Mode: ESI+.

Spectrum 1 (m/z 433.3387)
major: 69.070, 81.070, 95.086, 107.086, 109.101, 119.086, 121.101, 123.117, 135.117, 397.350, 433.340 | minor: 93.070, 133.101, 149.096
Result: Low-mass fragments fit 135.117 C10H15+, 133.101 C10H13+, 123.117 C9H15+, 121.101 C9H13+, 119.086 C9H11+, 109.101 C8H13+, 107.086 C8H11+, 95.086 C7H11+, 93.070 C7H9+, 81.070 C6H9+, 69.070 C5H9+. RT 336 s.

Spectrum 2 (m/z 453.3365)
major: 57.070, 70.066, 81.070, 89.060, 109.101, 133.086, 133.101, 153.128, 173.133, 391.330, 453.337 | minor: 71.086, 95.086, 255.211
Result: Low-mass fragments fit 173.133 C13H17+, 153.128 C10H17O+, 133.101 C10H13+, 109.101 C8H13+, 95.086 C7H11+, 89.060 C4H9O2+, 81.070 C6H9+, 71.086 C5H11+, 70.066 C4H8N+, 57.070 C4H9+. Possible markers: 89.060 (polyethylene glycol unit), 70.066 (proline immonium). RT 336 s.

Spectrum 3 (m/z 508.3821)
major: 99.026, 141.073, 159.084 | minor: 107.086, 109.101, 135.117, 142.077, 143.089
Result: Candidate ion formulas, none certain: C30H54NO3S+ 0.25. RT 336 s.

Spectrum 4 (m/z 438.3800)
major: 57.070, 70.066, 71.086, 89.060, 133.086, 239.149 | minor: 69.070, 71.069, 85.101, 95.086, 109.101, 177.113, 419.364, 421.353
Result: Best ion formula, uncertain: C23H52NO6+. Confidence 0.56. RT 337 s.
Peak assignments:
  421.353 C23H49O6+ (NH3 lost)
  239.149 C10H23O6+
  109.101 C8H13+
  95.086 C7H11+
  85.101 C6H13+
  71.086 C5H11+
  69.070 C5H9+
  57.070 C4H9+

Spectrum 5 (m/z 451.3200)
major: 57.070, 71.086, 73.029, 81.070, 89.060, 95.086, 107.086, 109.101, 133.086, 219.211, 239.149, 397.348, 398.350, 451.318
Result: Low-mass fragments fit 109.101 C8H13+, 107.086 C8H11+, 95.086 C7H11+, 89.060 C4H9O2+, 81.070 C6H9+, 73.029 C3H5O2+, 71.086 C5H11+, 57.070 C4H9+. Possible markers: 89.060 (polyethylene glycol unit). RT 337 s.

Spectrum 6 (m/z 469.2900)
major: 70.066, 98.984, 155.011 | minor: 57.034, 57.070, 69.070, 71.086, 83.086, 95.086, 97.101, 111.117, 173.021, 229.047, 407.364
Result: Low-mass fragments fit 97.101 C7H13+, 83.086 C6H11+, 70.066 C4H8N+, 69.070 C5H9+. Possible markers: 70.066 (proline immonium). RT 337 s.

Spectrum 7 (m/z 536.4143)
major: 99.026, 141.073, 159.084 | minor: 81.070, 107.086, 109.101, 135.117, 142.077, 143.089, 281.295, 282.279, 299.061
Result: Candidate ion formulas, none certain: C32H58NO3S+ 0.12. RT 337 s.

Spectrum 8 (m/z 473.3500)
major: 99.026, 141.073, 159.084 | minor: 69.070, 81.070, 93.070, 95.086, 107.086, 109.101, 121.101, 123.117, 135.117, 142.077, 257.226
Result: Low-mass fragments fit 135.117 C10H15+, 123.117 C9H15+, 121.101 C9H13+, 109.101 C8H13+, 107.086 C8H11+, 95.086 C7H11+, 81.070 C6H9+. RT 338 s.

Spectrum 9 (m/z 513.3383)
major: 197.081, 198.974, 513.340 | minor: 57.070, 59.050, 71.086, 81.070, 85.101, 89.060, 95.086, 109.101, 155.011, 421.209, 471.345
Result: Low-mass fragments fit 109.101 C8H13+, 95.086 C7H11+, 89.060 C4H9O2+, 85.101 C6H13+, 81.070 C6H9+, 71.086 C5H11+, 59.050 C3H7O+, 57.070 C4H9+. Possible markers: 89.060 (polyethylene glycol unit). RT 338 s.

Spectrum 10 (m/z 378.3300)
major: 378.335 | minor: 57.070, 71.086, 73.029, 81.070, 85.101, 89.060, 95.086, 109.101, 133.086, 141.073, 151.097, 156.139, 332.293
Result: C21H45O5+; most likely C21H44O5 as [M+H]+. No structure assigned. What was isolated is the M+1 isotope of that ion. Confidence 0.77. RT 338 s.

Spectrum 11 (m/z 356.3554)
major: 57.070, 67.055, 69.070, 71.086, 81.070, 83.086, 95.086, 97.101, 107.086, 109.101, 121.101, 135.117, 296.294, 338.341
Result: Low-mass fragments fit 135.117 C10H15+, 121.101 C9H13+, 109.101 C8H13+, 107.086 C8H11+, 97.101 C7H13+, 95.086 C7H11+, 83.086 C6H11+, 81.070 C6H9+, 71.086 C5H11+, 69.070 C5H9+, 67.055 C5H7+, 57.070 C4H9+. RT 339 s.

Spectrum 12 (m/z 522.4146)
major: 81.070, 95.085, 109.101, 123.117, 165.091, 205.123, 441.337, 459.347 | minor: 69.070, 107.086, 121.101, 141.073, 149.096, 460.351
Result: Best ion formula, uncertain: C31H56NO5+. Confidence 0.70. RT 339 s.
Peak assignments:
  459.347 C29H47O4+ (C2H9NO lost)
  441.337 C29H45O3+ (C2H11NO2 lost)
  205.123 C13H17O2+
  165.091 C10H13O2+
  149.096 C10H13O+
  123.117 C9H15+
  121.101 C9H13+
  109.101 C8H13+
  107.086 C8H11+
  95.085 C7H11+
  81.070 C6H9+
  69.070 C5H9+

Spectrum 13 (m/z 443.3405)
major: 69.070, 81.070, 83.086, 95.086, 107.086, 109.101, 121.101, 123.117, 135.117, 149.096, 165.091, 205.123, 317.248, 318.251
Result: Low-mass fragments fit 149.096 C10H13O+, 135.117 C10H15+, 123.117 C9H15+, 121.101 C9H13+, 109.101 C8H13+, 107.086 C8H11+, 95.086 C7H11+, 83.086 C6H11+, 81.070 C6H9+, 69.070 C5H9+. RT 339 s.

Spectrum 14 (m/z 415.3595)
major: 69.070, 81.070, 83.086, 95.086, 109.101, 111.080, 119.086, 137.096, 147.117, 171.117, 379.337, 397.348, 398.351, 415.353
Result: C28H47O2+; most likely C28H46O2 as [M+H]+. No structure assigned. Confidence 0.85. RT 340 s.
Peak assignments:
  415.353 C28H47O2+ (precursor)
  397.348 C28H45O+ (H2O lost)
  379.337 C28H43+ (2 H2O lost)
  171.117 C13H15+
  147.117 C11H15+
  137.096 C9H13O+
  119.086 C9H11+
  111.080 C7H11O+
  109.101 C8H13+
  95.086 C7H11+
  83.086 C6H11+
  81.070 C6H9+
  69.070 C5H9+

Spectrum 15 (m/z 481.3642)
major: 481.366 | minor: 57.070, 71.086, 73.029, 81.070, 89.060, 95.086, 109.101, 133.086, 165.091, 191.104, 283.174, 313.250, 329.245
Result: C30H50NaO3+; most likely C30H50O3 as [M+Na]+. No structure assigned. Confidence 0.70. RT 340 s.
Peak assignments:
  481.366 C30H50NaO3+ (precursor)
  329.245 C20H34NaO2+
  313.250 C20H34NaO+
  191.104 C10H16NaO2+
  165.091 C10H13O2+
  109.101 C8H13+
  95.086 C7H11+
  81.070 C6H9+
  73.029 C3H5O2+
  71.086 C5H11+
  57.070 C4H9+

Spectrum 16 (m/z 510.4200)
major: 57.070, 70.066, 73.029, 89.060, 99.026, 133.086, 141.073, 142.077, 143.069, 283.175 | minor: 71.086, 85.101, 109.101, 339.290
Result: Low-mass fragments fit 109.101 C8H13+, 89.060 C4H9O2+, 85.101 C6H13+, 73.029 C3H5O2+, 71.086 C5H11+, 70.066 C4H8N+, 57.070 C4H9+. Possible markers: 89.060 (polyethylene glycol unit), 70.066 (proline immonium). RT 341 s.

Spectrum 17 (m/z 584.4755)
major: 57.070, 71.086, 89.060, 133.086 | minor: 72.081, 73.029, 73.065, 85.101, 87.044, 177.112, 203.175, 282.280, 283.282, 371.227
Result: [M+NH4]+ of C30H62O9; a weak lead is CCCCCCCCCCCCCCOCCOCCOCCOCCOCCOCCOCCOCCO or something close to it. Confidence 0.59. RT 342 s.
Structure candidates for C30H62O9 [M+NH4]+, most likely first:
  CCCCCCCCCCCCCCOCCOCCOCCOCCOCCOCCOCCOCCO, p=59%
  something else, p=41%
Peak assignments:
  371.227 C16H35O9+
  282.280 C18H36NO+
  177.112 C8H17O4+
  133.086 C6H13O3+
  89.060 C4H9O2+
  87.044 C4H7O2+
  85.101 C6H13+
  73.065 C4H9O+
  73.029 C3H5O2+
  71.086 C5H11+
  57.070 C4H9+

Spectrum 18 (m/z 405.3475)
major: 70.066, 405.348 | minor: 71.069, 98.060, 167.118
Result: Best ion formula, uncertain: C25H45N2O2+. Confidence 0.58. RT 342 s.
Peak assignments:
  405.348 C25H45N2O2+ (precursor)
  167.118 C9H15N2O+
  98.060 C5H8NO+
  70.066 C4H8N+

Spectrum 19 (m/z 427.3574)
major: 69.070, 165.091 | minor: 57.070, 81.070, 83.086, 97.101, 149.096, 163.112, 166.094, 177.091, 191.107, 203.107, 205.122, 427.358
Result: C29H47O2+; most likely C29H46O2 as [M+H]+. No structure assigned. Likely class: Prenol lipids. Confidence 0.84. RT 342 s.
Structure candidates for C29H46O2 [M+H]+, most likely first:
  CC(C)=CCCC(C)=CCCC(C)CCCC1(C)CCc2c(C)c(O)c(C)c(C)c2O1, p=49%
  something else, p=51%
Peak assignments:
  427.358 C29H47O2+ (precursor)
  205.122 C13H17O2+
  203.107 C13H15O2+
  191.107 C12H15O2+
  177.091 C11H13O2+
  165.091 C10H13O2+
  163.112 C11H15O+
  149.096 C10H13O+
  97.101 C7H13+
  83.086 C6H11+
  81.070 C6H9+
  69.070 C5H9+
  57.070 C4H9+

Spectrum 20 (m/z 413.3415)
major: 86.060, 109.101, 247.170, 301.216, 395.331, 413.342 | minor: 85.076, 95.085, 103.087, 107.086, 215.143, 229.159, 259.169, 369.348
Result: Best ion formula, uncertain: C28H45O2+. Confidence 0.70. RT 342 s.
Peak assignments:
  413.342 C28H45O2+ (precursor)
  395.331 C28H43O+ (H2O lost)
  301.216 C20H29O2+
  259.169 C17H23O2+
  247.170 C16H23O2+
  229.159 C16H21O+
  215.143 C15H19O+
  109.101 C8H13+
  107.086 C8H11+
  95.085 C7H11+

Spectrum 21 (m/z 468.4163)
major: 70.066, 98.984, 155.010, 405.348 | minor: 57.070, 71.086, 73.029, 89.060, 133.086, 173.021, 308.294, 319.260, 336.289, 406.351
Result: Low-mass fragments fit 89.060 C4H9O2+, 73.029 C3H5O2+, 71.086 C5H11+, 70.066 C4H8N+, 57.070 C4H9+. Possible markers: 70.066 (proline immonium). RT 343 s.

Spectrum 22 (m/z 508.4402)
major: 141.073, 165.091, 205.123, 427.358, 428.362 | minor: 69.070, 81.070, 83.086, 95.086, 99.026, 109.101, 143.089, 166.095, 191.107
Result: Low-mass fragments fit 109.101 C8H13+, 95.086 C7H11+, 83.086 C6H11+, 81.070 C6H9+, 69.070 C5H9+. RT 343 s.

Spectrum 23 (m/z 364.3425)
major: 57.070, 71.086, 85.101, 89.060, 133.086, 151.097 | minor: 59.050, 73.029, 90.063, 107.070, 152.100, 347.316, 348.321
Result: [M+NH4]+ of C20H42O4; a weak lead is 2-[2-(2-tetradecoxyethoxy)ethoxy]ethanol, CCCCCCCCCCCCCCOCCOCCOCCO or something close to it. Likely class: Organooxygen compounds. Confidence 0.59. RT 343 s.
Structure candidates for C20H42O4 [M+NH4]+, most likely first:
  2-[2-(2-tetradecoxyethoxy)ethoxy]ethanol, CCCCCCCCCCCCCCOCCOCCOCCO, p=59%
  something else, p=41%
Peak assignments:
  347.316 C20H43O4+ (NH3 lost)
  151.097 C6H15O4+
  107.070 C4H11O3+
  85.101 C6H13+
  73.029 C3H5O2+
  71.086 C5H11+
  59.050 C3H7O+
  57.070 C4H9+

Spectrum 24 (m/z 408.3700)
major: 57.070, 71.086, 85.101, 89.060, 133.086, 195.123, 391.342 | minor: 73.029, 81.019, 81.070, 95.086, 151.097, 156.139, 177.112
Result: [M+NH4]+ of C22H46O5; a weak lead is 2-[2-[2-(2-tetradecoxyethoxy)ethoxy]ethoxy]ethanol, CCCCCCCCCCCCCCOCCOCCOCCOCCO or something close to it. Likely class: Organooxygen compounds. Confidence 0.67. RT 343 s.
Structure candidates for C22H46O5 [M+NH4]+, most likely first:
  2-[2-[2-(2-tetradecoxyethoxy)ethoxy]ethoxy]ethanol, CCCCCCCCCCCCCCOCCOCCOCCOCCO, p=67%
  something else, p=33%
Peak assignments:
  391.342 C22H47O5+ (NH3 lost)
  195.123 C8H19O5+
  156.139 C9H18NO+
  151.097 C6H15O4+
  95.086 C7H11+
  85.101 C6H13+
  81.070 C6H9+
  81.019 CH5O4+
  73.029 C3H5O2+
  71.086 C5H11+
  57.070 C4H9+

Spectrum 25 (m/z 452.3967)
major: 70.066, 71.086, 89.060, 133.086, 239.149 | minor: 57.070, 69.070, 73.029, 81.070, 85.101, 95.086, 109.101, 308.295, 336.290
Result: Composition C24H54NO6+; not identified further. Likely class: Organooxygen compounds. A better scan would help confirm this. Confidence 0.96. RT 344 s.
Peak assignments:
  336.290 C21H38NO2+
  239.149 C10H23O6+
  109.101 C8H13+
  95.086 C7H11+
  85.101 C6H13+
  81.070 C6H9+
  73.029 C3H5O2+
  71.086 C5H11+
  69.070 C5H9+
  57.070 C4H9+

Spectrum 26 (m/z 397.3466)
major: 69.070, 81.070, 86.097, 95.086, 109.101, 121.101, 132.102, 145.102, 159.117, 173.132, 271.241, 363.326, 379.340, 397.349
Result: Low-mass fragments fit 173.132 C13H17+, 159.117 C12H15+, 145.102 C11H13+, 132.102 C6H14NO2+, 121.101 C9H13+, 109.101 C8H13+, 95.086 C7H11+, 86.097 C5H12N+, 81.070 C6H9+, 69.070 C5H9+. Possible markers: 86.097 (leucine or isoleucine immonium). RT 344 s.

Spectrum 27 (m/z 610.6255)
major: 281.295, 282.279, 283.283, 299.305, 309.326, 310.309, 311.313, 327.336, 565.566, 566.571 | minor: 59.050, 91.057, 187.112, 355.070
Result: Candidate ion formulas, none certain: C38H80N3O2+ 0.17. Losses from the precursor: C2H7N to 565.566. Low-mass fragments fit 59.050 C3H7O+. RT 345 s.

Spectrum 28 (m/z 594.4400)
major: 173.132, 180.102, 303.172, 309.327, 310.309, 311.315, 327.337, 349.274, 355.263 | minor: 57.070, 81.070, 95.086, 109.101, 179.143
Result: Low-mass fragments fit 173.132 C13H17+, 109.101 C8H13+, 95.086 C7H11+, 81.070 C6H9+, 57.070 C4H9+. RT 345 s.

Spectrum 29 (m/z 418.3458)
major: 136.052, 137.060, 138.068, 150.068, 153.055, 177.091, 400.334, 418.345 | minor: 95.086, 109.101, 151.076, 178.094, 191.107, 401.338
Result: Losses from the precursor: H2O to 400.334. Low-mass fragments fit 109.101 C8H13+, 95.086 C7H11+. RT 345 s.

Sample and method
Sample origin: Rattus norvegicus
Instrument: Q Exactive
Material: feces
Project: ONR RatStudy
